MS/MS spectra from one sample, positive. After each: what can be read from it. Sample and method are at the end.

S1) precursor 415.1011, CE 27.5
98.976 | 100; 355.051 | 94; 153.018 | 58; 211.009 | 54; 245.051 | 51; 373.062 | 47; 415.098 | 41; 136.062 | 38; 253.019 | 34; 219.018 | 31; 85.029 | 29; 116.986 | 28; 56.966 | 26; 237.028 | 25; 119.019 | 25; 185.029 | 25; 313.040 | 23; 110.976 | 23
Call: By mass alone: 136.062 C5H6N5+, 85.029 C4H5O2+.

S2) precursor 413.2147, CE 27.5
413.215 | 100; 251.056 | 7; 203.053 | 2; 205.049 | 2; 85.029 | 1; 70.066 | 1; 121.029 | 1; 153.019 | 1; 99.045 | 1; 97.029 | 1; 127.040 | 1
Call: By mass alone: 97.029 C5H5O2+, 85.029 C4H5O2+.

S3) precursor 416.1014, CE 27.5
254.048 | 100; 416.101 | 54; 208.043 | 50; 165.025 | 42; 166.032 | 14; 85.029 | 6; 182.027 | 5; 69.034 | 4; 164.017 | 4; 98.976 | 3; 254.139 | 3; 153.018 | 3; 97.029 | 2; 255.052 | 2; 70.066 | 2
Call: Losses from the precursor: C6H10O5 to 254.048. Candidate ion formulas, none certain: C17H22NO9S+ (80% of fragment height). Under C17H22NO9S+: peaks explained: 254.048 C11H12NO4S+, 208.043 C10H10NO2S+, 182.027 C8H8NO2S+, 166.032 C8H8NOS+, 85.029 C4H5O2+.

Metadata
Organism listed for the study: Toxicodendron succedaneum
Acquired on: Q Exactive
Study: Reference metabolome of Toxicodendron succedaneum, several tissues, redundant spectra removed
